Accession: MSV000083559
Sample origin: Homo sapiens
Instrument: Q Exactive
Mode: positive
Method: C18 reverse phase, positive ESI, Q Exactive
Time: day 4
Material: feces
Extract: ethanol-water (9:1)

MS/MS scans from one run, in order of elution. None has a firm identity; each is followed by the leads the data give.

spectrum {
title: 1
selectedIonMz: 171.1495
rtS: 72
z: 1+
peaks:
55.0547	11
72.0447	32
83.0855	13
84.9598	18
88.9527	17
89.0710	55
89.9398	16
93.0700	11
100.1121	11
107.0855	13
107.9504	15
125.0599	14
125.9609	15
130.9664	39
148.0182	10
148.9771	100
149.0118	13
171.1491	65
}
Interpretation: Tentative composition C9H19N2O+. Much of the strong signal is not assigned to this ion.

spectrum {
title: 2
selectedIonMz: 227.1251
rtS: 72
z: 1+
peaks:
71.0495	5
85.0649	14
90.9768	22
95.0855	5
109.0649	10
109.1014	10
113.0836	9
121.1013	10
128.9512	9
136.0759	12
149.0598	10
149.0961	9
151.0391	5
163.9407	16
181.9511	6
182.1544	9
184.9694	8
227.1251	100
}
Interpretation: By mass alone: 71.0495 C4H7O+.

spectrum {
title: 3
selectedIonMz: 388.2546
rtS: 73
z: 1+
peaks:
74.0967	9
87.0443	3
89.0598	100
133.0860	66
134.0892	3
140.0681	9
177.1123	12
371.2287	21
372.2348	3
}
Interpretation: Tentatively Octaethylene glycol, OCCOCCOCCOCCOCCOCCOCCOCCO (C16H34O9, [M+NH4]+). Likely class: Organooxygen compounds.
Ranked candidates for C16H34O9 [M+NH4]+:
- Octaethylene glycol, OCCOCCOCCOCCOCCOCCOCCOCCO: 51%
- something else: 49%
Fragment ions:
- 371.2287 = C16H35O9+ (NH3 lost)
- 177.1123 = C8H17O4+
- 133.0860 = C6H13O3+
- 89.0598 = C4H9O2+

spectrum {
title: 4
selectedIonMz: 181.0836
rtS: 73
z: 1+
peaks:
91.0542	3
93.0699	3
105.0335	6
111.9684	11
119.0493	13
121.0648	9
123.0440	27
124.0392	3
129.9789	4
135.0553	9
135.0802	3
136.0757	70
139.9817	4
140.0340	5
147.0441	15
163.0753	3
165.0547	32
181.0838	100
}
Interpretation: Tentative composition C8H14NaO3+.

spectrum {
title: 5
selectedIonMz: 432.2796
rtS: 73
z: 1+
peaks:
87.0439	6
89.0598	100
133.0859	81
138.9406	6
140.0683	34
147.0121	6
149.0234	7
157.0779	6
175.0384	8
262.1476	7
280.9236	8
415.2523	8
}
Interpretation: [M+NH4]+ of C18H38O10, probably Nonaethylene glycol, OCCOCCOCCOCCOCCOCCOCCOCCOCCO. Likely class: Organooxygen compounds.
Ranked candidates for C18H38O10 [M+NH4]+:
- Nonaethylene glycol, OCCOCCOCCOCCOCCOCCOCCOCCOCCO: 83%
- something else: 17%
Fragment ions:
- 415.2523 = C18H39O10+ (NH3 lost)
- 175.0384 = C10H7O3+
- 149.0234 = C8H5O3+
- 133.0859 = C6H13O3+ from *CCOCCOCCO
- 89.0598 = C4H9O2+ from *CCOCCO
- 87.0439 = C4H7O2+

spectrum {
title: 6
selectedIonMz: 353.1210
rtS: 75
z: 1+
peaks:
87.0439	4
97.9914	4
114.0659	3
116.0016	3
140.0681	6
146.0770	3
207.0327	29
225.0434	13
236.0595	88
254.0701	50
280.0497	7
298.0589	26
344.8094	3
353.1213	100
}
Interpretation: Tentative composition C15H22NaO8+. A better scan would help confirm this. Much of the strong signal is not assigned to this ion.

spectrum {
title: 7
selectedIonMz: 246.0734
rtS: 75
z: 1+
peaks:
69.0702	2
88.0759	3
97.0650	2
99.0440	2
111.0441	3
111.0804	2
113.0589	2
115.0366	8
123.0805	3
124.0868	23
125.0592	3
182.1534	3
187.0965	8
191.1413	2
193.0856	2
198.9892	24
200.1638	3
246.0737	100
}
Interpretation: Tentative composition C11H13NNaO4+. A better scan would help confirm this.

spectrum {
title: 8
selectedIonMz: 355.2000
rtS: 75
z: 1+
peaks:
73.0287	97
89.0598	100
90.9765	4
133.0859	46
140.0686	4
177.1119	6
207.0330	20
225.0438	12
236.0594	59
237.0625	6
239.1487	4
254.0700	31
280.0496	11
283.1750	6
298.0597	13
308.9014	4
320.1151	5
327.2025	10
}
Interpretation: By mass alone: 89.0598 C4H9O2+, 73.0287 C3H5O2+. Often a marker: 89.0598 (polyethylene glycol unit); isomers are possible.

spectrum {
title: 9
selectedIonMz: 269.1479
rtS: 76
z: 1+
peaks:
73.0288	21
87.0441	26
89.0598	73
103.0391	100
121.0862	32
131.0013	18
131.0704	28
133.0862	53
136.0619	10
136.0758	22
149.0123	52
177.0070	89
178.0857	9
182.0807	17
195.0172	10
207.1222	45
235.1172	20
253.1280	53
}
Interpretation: Tentative composition C13H21N2O4+.
Fragment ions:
- 182.0807 = C9H12NO3+ (C4H9NO lost)
- 178.0857 = C10H12NO2+ (C3H9NO2 lost)
- 136.0758 = C8H10NO+
- 133.0862 = C6H13O3+
- 131.0704 = C6H11O3+
- 121.0862 = C5H13O3+
- 103.0391 = C4H7O3+
- 89.0598 = C4H9O2+
- 87.0441 = C4H7O2+
- 73.0288 = C3H5O2+

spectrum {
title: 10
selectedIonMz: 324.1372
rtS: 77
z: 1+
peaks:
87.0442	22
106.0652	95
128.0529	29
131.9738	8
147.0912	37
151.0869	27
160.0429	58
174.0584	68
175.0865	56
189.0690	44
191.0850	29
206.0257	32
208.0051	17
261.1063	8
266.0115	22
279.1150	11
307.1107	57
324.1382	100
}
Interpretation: Composition C15H22N3O3S+; not identified further. Likely class: Carboxylic acids and derivatives. A better scan would help confirm this.
Fragment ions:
- 324.1382 = precursor
- 307.1107 = C15H19N2O3S+ (NH3 lost)
- 279.1150 = C14H19N2O2S+ (CH3NO lost)
- 261.1063 = C14H17N2OS+ (CH5NO2 lost)
- 208.0051 = C9H6NO3S+
- 191.0850 = C7H15N2O2S+
- 189.0690 = C7H13N2O2S+
- 175.0865 = C10H11N2O+
- 174.0584 = C7H12NO2S+
- 160.0429 = C6H10NO2S+
- 151.0869 = C8H11N2O+
- 147.0912 = C9H11N2+
- 128.0529 = C6H10NS+
- 106.0652 = C7H8N+
- 87.0442 = C4H7O2+

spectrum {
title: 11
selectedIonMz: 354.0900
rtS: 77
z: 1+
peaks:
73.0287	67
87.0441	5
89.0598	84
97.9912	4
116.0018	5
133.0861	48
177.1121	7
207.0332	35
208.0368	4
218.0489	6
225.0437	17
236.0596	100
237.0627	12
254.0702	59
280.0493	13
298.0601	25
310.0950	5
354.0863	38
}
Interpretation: By mass alone: 133.0861 C6H13O3+, 89.0598 C4H9O2+, 87.0441 C4H7O2+, 73.0287 C3H5O2+. Often a marker: 133.0861 (polyethylene glycol unit), 89.0598 (polyethylene glycol unit); isomers are possible.

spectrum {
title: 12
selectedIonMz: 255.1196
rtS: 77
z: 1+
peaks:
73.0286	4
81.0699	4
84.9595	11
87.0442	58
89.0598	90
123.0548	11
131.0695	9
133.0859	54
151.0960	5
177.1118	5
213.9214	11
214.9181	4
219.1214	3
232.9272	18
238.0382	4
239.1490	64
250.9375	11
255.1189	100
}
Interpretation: Ion C11H20NaO5+, likely [M+Na]+ of C11H20O5; structure open. A better scan would help confirm this.
Fragment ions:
- 255.1189 = precursor
- 177.1118 = C8H17O4+ (C3H3NaO lost)
- 151.0960 = C6H15O4+
- 133.0859 = C6H13O3+
- 131.0695 = C6H11O3+
- 89.0598 = C4H9O2+
- 87.0442 = C4H7O2+
- 81.0699 = C6H9+
- 73.0286 = C3H5O2+

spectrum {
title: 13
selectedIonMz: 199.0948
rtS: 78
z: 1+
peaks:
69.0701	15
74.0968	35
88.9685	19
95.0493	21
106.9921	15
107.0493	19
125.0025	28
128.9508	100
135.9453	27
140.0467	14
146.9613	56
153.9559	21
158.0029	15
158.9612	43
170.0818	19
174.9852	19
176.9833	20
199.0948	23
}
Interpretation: By mass alone: 170.0818 C8H12NO3+, 95.0493 C6H7O+, 69.0701 C5H9+.

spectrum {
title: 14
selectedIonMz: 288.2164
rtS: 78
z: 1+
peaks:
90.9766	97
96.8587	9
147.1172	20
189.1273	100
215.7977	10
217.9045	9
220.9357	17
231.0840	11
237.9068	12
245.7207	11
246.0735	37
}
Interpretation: Tentative composition C15H30NO4+. A better scan would help confirm this. Much of the strong signal is not assigned to this ion.

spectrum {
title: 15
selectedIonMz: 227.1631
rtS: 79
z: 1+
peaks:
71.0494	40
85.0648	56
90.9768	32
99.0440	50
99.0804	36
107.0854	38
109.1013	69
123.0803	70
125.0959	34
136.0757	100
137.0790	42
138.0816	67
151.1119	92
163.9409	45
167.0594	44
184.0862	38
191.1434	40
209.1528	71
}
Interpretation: Ion C13H23O3+, likely [M+H]+ of C13H22O3; structure open.
Fragment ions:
- 209.1528 = C13H21O2+ (H2O lost)
- 191.1434 = C13H19O+ (2 H2O lost)
- 151.1119 = C10H15O+ (C3H8O2 lost)
- 125.0959 = C8H13O+
- 123.0803 = C8H11O+
- 109.1013 = C8H13+
- 107.0854 = C8H11+
- 99.0804 = C6H11O+
- 99.0440 = C5H7O2+
- 85.0648 = C5H9O+
- 71.0494 = C4H7O+

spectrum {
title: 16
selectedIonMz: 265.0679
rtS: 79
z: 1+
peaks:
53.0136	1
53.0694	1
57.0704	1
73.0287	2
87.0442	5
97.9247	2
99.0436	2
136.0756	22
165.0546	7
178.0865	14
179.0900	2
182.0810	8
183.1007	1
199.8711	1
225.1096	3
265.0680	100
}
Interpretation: Tentative composition C11H14NaO6+. A better scan would help confirm this.

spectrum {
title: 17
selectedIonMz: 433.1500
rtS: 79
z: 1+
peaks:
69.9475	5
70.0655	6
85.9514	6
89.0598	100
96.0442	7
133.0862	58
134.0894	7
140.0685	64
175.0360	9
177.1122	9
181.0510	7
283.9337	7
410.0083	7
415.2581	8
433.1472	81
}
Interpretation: By mass alone: 133.0862 C6H13O3+, 89.0598 C4H9O2+, 70.0655 C4H8N+. Often a marker: 133.0862 (polyethylene glycol unit), 89.0598 (polyethylene glycol unit); isomers are possible. Ranked ion formulas (unconfirmed): C23H21N4O5+ (score 0.18, explains 72%).

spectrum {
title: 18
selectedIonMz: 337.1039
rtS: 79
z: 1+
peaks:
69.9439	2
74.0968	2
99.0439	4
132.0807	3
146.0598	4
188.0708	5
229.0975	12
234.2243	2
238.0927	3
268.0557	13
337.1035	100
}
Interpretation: Tentative composition C18H18NaO5+. A better scan would help confirm this.

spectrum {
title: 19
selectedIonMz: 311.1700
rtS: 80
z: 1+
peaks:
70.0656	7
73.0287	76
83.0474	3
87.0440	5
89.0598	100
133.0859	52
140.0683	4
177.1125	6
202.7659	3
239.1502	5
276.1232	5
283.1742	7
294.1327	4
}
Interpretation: Tentatively O=COCCOCCOCCOCCOCCOCCO or a related isomer (C13H26O8, [M+H]+). Likely class: Carboxylic acids and derivatives.
Ranked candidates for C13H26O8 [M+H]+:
- O=COCCOCCOCCOCCOCCOCCO: 41%
- O=C(O)CCOCCOCCOCCOCCOCCO: 3%
- something else: 56%
Fragment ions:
- 283.1742 = C12H27O7+ (CO lost)
- 239.1502 = C10H23O6+ (C3H4O2 lost)
- 177.1125 = C8H17O4+
- 133.0859 = C6H13O3+
- 89.0598 = C4H9O2+
- 87.0440 = C4H7O2+
- 73.0287 = C3H5O2+

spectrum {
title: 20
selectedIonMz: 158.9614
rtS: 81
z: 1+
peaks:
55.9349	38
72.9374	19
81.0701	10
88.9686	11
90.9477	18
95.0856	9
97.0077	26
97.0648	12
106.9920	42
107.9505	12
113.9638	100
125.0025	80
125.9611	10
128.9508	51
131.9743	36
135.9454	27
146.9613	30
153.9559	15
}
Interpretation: Likely inorganic or metal-containing ion.

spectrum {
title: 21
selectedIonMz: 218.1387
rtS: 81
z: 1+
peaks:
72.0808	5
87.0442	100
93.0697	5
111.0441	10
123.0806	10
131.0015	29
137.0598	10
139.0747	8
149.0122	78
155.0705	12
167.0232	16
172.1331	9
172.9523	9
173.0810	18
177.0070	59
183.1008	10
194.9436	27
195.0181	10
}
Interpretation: Ion C10H20NO4+, likely [M+NH4]+ of C10H16O4; structure open.

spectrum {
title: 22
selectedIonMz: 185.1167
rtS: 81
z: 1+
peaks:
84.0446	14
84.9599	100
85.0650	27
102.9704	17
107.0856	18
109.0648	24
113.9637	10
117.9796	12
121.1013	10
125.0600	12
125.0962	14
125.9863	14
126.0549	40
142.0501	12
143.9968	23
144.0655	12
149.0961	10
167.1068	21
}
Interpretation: Ion C10H17O3+, likely [M+H]+ of C10H16O3; structure open. Much of the strong signal is not assigned to this ion.

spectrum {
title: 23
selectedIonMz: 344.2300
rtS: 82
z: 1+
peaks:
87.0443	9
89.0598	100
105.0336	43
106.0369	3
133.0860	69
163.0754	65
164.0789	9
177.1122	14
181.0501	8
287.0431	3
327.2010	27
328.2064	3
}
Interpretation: [M+NH4]+ of C14H30O8, probably heptaethylene glycol, OCCOCCOCCOCCOCCOCCOCCO. Likely class: Organooxygen compounds.
Ranked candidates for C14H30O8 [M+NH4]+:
- heptaethylene glycol, OCCOCCOCCOCCOCCOCCOCCO: 88%
- something else: 12%
Fragment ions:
- 327.2010 = C14H31O8+ (NH3 lost)
- 177.1122 = C8H17O4+ from *CCOCCOCCOCCO
- 163.0754 = C10H11O2+
- 133.0860 = C6H13O3+ from *CCOCCOCCO
- 105.0336 = C7H5O+
- 89.0598 = C4H9O2+ from *CCOCCO
- 87.0443 = C4H7O2+

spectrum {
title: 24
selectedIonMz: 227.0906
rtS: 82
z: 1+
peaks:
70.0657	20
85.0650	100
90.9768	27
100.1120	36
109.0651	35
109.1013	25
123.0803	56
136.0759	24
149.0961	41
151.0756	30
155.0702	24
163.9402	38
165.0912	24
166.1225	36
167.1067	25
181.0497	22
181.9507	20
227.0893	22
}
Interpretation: Neutral losses: C2H6O to 181.0497. By mass alone: 136.0759 C8H10NO+, 109.1013 C8H13+, 109.0651 C7H9O+, 70.0657 C4H8N+. Often a marker: 136.0759 (tyrosine immonium), 70.0657 (proline immonium); isomers are possible.

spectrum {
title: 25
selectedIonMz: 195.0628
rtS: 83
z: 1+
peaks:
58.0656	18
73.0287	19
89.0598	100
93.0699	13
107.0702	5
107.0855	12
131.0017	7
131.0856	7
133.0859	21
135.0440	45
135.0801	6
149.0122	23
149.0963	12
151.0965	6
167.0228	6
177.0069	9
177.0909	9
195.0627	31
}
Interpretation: Tentative composition C8H12NaO4+.
Fragment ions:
- 195.0627 = precursor
- 135.0440 = C8H7O2+ (H5NaO2 lost)
- 107.0702 = C4H11O3+ (C4HNaO lost)
- 93.0699 = C7H9+
- 89.0598 = C4H9O2+
- 73.0287 = C3H5O2+
